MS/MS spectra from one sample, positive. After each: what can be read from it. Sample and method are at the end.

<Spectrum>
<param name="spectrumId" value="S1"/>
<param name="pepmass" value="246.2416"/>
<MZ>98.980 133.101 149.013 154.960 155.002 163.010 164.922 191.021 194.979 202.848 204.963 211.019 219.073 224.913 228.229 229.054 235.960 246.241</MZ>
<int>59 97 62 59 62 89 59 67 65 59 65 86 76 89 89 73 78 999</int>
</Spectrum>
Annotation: The ion is C14H32NO2+. This scan alone may not settle the call. Retention time: 255 s.

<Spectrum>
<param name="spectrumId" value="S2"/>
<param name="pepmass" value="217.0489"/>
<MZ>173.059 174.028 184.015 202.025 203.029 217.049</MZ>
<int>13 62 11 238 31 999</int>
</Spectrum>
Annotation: Tentatively Isobergaptene, COc1cc2occc2c2oc(=O)ccc12 or a related isomer (C12H8O4, [M+H]+). Likely class: Coumarins and derivatives. This scan alone may not settle the call. Estimated probability 0.62. Retention time: 260 s.
Peak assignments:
- m/z 173.059 C11H9O2+ loss of CO2
- m/z 217.049 C12H9O4+ precursor
Chance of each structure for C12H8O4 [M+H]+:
- Bergapten, COc1c2ccoc2cc2oc(=O)ccc12 0.30
- 2-methoxyfuro[3,2-g]chromen-5-one, COc1cc2cc3c(=O)ccoc3cc2o1 0.05
- 4-methoxyfuro[2,3-f]chromen-7-one, COc1cc2oc(=O)ccc2c2occc12 0.04
- Isobergaptene, COc1cc2occc2c2oc(=O)ccc12 0.03
- 2-methoxyfuro[3,2-g]chromen-7-one, COc1cc2cc3ccc(=O)oc3cc2o1 0.03
- none of these 0.55

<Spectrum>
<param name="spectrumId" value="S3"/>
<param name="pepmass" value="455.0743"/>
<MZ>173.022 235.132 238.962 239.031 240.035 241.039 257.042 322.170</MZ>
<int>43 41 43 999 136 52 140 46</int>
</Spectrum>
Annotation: Best ion formula, uncertain: C24H16NaO8+. This scan alone may not settle the call. Estimated probability 0.71. Retention time: 262 s.
Peak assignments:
- m/z 239.031 C12H8NaO4+

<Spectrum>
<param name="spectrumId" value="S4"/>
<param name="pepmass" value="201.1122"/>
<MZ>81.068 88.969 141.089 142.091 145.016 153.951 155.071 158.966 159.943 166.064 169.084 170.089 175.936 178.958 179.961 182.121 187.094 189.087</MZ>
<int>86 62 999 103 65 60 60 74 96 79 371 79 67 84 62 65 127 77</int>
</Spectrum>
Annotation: Likely formula C10H16O4 ([M+H]+, ion C10H17O4+). Much of the strong signal is not assigned to this ion. Retention time: 276 s.

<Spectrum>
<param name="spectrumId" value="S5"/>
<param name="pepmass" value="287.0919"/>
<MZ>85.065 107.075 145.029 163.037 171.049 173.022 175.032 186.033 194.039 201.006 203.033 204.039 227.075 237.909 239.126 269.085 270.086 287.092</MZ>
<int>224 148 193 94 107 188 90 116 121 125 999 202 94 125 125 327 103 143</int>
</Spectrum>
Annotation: Likely formula C16H14O5 ([M+H]+, ion C16H15O5+). Retention time: 281 s.

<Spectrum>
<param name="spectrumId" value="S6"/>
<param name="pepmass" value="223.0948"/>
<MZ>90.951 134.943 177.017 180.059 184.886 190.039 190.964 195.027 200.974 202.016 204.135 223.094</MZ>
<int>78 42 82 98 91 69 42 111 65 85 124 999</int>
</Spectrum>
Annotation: Best ion formula, uncertain: C10H16NaO4+. This ion alone may not settle the call. Retention time: 282 s.

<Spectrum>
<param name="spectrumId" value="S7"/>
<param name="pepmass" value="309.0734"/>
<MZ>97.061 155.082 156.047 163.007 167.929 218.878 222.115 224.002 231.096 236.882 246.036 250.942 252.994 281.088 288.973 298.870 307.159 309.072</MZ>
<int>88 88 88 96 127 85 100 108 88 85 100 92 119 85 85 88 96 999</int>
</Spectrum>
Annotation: Best ion formula, uncertain: C16H14NaO5+. This scan alone may not settle the call. Retention time: 282 s.

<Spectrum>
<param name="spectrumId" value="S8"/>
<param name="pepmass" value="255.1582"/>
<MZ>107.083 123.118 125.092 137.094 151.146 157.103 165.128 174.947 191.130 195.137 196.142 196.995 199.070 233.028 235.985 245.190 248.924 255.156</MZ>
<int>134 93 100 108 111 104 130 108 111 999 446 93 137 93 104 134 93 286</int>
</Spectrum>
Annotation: Neutral losses: C2H4O2 to 195.137. Retention time: 294 s.

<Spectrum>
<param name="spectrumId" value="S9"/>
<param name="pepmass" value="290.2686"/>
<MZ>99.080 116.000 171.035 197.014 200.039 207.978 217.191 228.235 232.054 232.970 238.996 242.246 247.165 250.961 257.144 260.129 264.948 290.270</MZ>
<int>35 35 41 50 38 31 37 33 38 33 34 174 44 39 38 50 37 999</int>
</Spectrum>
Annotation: Best ion formula, uncertain: C16H36NO3+. Retention time: 328 s.

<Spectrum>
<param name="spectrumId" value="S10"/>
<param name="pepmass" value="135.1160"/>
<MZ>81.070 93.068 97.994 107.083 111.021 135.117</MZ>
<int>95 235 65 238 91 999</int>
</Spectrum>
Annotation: The ion is C10H15+. Retention time: 328 s.

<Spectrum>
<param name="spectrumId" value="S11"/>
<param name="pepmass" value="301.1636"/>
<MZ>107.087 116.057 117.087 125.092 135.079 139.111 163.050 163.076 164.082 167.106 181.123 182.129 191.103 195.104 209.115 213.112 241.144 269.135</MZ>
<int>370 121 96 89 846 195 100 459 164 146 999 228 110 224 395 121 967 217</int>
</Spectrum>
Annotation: Likely formula C15H24O6 ([M+H]+, ion C15H25O6+). This scan alone may not settle the call. Estimated probability 0.91. Retention time: 342 s.
Peak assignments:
- m/z 139.111 C9H15O+ loss of C6H10O5
- m/z 167.106 C10H15O2+ loss of C5H10O4
- m/z 181.123 C11H17O2+ loss of C4H8O4
- m/z 209.115 C12H17O3+ loss of C3H8O3
- m/z 213.112 C11H17O4+ loss of C4H8O2
- m/z 241.144 C13H21O4+ loss of C2H4O2

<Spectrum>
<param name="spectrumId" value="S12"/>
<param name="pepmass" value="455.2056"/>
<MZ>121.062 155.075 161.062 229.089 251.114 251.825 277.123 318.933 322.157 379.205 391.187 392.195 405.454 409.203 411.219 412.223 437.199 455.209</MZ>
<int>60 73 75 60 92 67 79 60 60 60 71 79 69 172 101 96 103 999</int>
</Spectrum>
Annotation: Best ion formula, uncertain: C26H31O7+. Retention time: 348 s.

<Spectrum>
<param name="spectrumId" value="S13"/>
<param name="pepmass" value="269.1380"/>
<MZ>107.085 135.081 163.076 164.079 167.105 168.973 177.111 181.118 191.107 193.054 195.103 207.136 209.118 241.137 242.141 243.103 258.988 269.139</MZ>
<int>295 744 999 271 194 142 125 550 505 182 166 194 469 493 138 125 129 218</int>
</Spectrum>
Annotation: Likely formula C14H20O5 ([M+H]+, ion C14H21O5+). Estimated probability 0.77. Retention time: 350 s.
Peak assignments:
- m/z 107.085 C8H11+ loss of C6H10O5
- m/z 135.081 C9H11O+ loss of C5H10O4
- m/z 163.076 C10H11O2+ loss of C4H10O3
- m/z 167.105 C10H15O2+ loss of C4H6O3
- m/z 177.111 C8H17O4+ loss of C6H4O
- m/z 191.107 C12H15O2+ loss of C2H6O3
- m/z 195.103 C11H15O3+ loss of C3H6O2
- m/z 207.136 C13H19O2+ loss of CH2O3
- m/z 209.118 C12H17O3+ loss of C2H4O2
- m/z 269.139 C14H21O5+ precursor

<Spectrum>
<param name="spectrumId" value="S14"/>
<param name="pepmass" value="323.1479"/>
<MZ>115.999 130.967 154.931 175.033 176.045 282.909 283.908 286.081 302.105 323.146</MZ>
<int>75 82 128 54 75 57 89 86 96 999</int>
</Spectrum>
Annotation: Best ion formula, uncertain: C15H24NaO6+. This ion alone may not settle the call. Retention time: 361 s.

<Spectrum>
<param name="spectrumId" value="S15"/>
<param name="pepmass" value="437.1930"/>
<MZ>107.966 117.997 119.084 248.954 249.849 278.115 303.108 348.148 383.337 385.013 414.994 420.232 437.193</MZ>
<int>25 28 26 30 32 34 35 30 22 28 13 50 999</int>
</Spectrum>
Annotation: Best ion formula, uncertain: C24H30NaO6+. This ion alone may not settle the call. Retention time: 369 s.

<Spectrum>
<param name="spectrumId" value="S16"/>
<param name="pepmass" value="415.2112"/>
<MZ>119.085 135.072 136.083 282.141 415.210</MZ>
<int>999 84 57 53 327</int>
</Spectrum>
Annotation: Best ion formula, uncertain: C24H31O6+. Estimated probability 0.80. Retention time: 370 s.
Peak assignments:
- m/z 119.085 C9H11+
- m/z 415.210 C24H31O6+ precursor

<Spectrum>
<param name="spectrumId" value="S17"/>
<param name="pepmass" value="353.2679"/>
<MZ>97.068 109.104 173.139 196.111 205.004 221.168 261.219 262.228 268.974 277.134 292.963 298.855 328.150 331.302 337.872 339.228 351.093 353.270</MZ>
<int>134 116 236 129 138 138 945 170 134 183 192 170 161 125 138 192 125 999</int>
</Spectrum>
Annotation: Best ion formula, uncertain: C21H37O4+. Much of the strong signal is not assigned to this ion. Retention time: 423 s.

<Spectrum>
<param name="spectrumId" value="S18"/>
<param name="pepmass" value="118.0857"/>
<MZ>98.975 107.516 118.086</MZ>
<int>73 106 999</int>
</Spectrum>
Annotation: Best ion formula, uncertain: C5H12NO2+. This scan alone may not settle the call. Retention time: 426 s.

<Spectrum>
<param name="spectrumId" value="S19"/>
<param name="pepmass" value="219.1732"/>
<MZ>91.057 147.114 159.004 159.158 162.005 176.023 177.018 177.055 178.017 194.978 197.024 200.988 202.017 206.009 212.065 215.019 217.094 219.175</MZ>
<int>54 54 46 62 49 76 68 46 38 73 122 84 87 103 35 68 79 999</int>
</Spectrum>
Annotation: Best ion formula, uncertain: C15H23O+. This scan alone may not settle the call. Retention time: 456 s.

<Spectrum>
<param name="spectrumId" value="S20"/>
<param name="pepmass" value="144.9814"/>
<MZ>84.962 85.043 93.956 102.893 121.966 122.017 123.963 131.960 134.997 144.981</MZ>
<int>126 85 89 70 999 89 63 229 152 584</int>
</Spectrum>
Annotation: Reads as inorganic or metal-containing ion. Estimated probability 0.80. Retention time: 478 s.

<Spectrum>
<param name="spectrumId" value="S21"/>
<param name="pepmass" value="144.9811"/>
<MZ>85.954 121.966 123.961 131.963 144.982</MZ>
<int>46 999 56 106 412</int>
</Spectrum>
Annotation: Reads as inorganic or metal-containing ion. Estimated probability 0.80. Retention time: 521 s.

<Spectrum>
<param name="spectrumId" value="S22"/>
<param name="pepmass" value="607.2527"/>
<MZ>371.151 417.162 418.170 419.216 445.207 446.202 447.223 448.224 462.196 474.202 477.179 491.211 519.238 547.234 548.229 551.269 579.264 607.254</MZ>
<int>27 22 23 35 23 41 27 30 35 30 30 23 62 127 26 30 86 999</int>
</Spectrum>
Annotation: Best ion formula, uncertain: C35H35N4O6+. This scan alone may not settle the call. Estimated probability 0.79. Retention time: 538 s.
Peak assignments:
- m/z 417.162 C33H21+ loss of C2H14N4O6
- m/z 462.196 C33H24N3+ loss of C2H11NO6
- m/z 519.238 C32H31N4O3+ loss of C3H4O3
- m/z 547.234 C33H31N4O4+ loss of C2H4O2
- m/z 607.254 C35H35N4O6+ precursor

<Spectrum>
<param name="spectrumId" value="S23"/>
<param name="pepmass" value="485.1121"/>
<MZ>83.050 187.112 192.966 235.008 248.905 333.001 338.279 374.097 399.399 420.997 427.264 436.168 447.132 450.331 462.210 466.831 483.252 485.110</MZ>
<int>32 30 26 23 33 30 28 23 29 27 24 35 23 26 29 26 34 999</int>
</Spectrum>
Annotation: Best ion formula, uncertain: C23H21F3N2NaO3S+. This ion alone may not settle the call. Retention time: 556 s.

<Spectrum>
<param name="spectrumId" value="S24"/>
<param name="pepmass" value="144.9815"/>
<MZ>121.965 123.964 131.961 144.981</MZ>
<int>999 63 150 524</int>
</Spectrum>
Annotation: Reads as inorganic or metal-containing ion. Estimated probability 0.80. Retention time: 570 s.

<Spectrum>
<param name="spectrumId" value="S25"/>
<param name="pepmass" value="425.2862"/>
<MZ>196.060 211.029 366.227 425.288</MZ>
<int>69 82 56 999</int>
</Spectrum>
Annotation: The ion is C22H42NaO6+. This ion alone may not settle the call. Retention time: 590 s.

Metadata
Organism or sample type: Citrus medica
Instrument: maXis 4G
Material: leaf
Strain: Citron
Extract: ethanol
Title: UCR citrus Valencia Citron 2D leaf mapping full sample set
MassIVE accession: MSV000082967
